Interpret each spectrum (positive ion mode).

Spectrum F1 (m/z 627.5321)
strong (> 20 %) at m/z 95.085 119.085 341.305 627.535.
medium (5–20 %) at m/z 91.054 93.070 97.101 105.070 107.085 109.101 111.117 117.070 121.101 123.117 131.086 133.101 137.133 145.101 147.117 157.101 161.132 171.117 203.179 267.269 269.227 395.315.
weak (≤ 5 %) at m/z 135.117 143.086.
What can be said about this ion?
Tentative composition C41H71O4+. Eluted at 2995 s.
Peak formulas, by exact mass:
91.054 C7H7+
93.070 C7H9+
95.085 C7H11+
97.101 C7H13+
105.070 C8H9+
107.085 C8H11+
109.101 C8H13+
111.117 C8H15+
117.070 C9H9+
119.085 C9H11+
121.101 C9H13+
123.117 C9H15+
131.086 C10H11+
133.101 C10H13+
135.117 C10H15+
137.133 C10H17+
145.101 C11H13+
147.117 C11H15+
157.101 C12H13+
161.132 C12H17+
171.117 C13H15+
203.179 C15H23+
267.269 C18H35O+
269.227 C20H29+
341.305 C21H41O3+
395.315 C24H43O4+
627.535 C41H71O4+ precursor

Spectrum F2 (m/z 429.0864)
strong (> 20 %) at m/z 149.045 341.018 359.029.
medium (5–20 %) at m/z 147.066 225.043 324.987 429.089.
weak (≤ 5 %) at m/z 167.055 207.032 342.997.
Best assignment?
Likely siloxane background ion. Estimated probability 0.95. Eluted at 3021 s.

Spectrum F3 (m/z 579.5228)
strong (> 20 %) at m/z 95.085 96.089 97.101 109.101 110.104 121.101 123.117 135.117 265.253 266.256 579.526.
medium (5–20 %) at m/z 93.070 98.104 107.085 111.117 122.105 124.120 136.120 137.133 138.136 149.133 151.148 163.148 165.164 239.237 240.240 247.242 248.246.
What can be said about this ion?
By mass alone: 165.164 C12H21+, 163.148 C12H19+, 151.148 C11H19+, 149.133 C11H17+, 137.133 C10H17+, 135.117 C10H15+, 123.117 C9H15+, 121.101 C9H13+, 111.117 C8H15+, 109.101 C8H13+, 107.085 C8H11+, 97.101 C7H13+, 95.085 C7H11+, 93.070 C7H9+. Formula candidates: C39H67N2O+, score 0.16. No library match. Eluted at 2983 s.

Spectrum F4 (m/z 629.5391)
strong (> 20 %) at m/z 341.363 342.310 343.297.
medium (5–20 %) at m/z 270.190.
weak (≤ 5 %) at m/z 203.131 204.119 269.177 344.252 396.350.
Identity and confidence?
Tentative composition C41H71O4+. What was isolated is the M+2 isotope of that ion. Eluted at 3001 s.

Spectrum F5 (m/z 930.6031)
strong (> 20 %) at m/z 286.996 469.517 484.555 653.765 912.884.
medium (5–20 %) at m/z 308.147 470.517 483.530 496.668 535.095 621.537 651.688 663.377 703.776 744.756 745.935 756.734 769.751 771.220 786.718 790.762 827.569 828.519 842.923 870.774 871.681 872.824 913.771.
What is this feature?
Likely the lipid PI 40:5 (C49H85O13P, [M+NH4]+). Some main peaks are unassigned, so the spectrum may be mixed. Eluted at 3026 s.

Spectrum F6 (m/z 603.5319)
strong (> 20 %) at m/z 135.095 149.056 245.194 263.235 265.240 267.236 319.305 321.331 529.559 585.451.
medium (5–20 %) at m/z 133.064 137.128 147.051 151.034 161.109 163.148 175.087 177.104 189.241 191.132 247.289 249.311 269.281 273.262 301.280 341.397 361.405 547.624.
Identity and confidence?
Tentative composition C39H71O4+. Some main peaks are unassigned, so the spectrum may be mixed. Eluted at 3017 s.

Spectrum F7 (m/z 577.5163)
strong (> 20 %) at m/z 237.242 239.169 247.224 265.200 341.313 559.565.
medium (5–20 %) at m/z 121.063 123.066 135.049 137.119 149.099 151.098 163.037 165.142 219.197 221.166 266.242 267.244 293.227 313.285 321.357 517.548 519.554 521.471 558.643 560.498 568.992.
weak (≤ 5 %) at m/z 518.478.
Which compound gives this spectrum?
Composition C37H69O4+; not identified further. A better scan would help confirm this. Some main peaks are unassigned, so the spectrum may be mixed. Eluted at 3035 s.

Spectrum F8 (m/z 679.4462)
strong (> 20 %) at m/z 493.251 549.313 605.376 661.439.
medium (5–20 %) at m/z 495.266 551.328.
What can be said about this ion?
Losses from the precursor: H2O to 661.439. Formula candidates: C42H64O5P+, score 0.47; C32H63N4O11+, score 0.17. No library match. Eluted at 3002 s.

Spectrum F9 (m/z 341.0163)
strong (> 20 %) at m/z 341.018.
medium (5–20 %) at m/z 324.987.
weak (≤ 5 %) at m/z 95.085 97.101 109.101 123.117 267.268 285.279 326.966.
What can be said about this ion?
By mass alone: 123.117 C9H15+, 109.101 C8H13+, 97.101 C7H13+, 95.085 C7H11+. Formula candidates: C10H13O11S+, score 0.08. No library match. Eluted at 3029 s.

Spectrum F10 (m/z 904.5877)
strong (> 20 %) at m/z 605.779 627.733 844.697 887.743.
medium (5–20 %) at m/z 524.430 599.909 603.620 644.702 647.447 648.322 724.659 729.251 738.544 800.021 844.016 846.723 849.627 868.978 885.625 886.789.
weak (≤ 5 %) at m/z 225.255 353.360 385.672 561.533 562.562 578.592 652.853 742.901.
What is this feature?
Tentative composition C47H87NO13P+. Some main peaks are unassigned, so the spectrum may be mixed. Eluted at 2996 s.

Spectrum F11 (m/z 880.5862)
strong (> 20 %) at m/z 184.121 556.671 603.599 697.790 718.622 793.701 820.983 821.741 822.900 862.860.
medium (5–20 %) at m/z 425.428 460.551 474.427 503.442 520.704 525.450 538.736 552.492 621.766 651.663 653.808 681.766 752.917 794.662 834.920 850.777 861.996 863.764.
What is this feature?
Tentative composition C45H87NO13P+. A better scan would help confirm this. Some main peaks are unassigned, so the spectrum may be mixed. Eluted at 3024 s.

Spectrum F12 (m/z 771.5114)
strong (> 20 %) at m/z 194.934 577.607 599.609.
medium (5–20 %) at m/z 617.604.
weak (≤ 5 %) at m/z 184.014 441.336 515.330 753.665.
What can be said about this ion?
Tentative composition C42H76O10P+. A better scan would help confirm this. Some main peaks are unassigned, so the spectrum may be mixed. Eluted at 2990 s.

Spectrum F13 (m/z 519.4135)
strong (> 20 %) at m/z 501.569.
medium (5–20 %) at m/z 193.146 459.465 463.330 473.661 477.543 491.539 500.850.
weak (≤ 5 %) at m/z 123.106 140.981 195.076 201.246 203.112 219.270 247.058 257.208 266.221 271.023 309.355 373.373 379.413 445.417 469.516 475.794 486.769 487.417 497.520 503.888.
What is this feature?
Tentative composition C31H55N2O4+. A better scan would help confirm this. Some main peaks are unassigned, so the spectrum may be mixed. Eluted at 2973 s.

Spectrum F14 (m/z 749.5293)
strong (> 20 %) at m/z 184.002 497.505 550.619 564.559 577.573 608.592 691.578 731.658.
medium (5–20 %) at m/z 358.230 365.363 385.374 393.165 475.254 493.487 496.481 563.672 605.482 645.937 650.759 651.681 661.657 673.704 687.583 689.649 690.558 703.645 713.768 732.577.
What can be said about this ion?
Tentative composition C40H78O10P+. A better scan would help confirm this. Eluted at 2993 s.

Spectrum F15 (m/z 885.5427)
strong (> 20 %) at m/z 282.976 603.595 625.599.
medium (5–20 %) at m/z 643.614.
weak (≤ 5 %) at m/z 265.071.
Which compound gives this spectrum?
Likely formula C45H83O13P ([M+Na]+, ion C45H83NaO13P+). A better scan would help confirm this. Estimated probability 0.75. Eluted at 2977 s.

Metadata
Sample origin: Homo sapiens
Acquired on: LTQ Orbitrap Velos
Treatment: MERS-CoV delta4b mutant infection
Method: lipidomics, positive mode
Material: Calu-3 2B4 cells
Time: 0 hours
Project: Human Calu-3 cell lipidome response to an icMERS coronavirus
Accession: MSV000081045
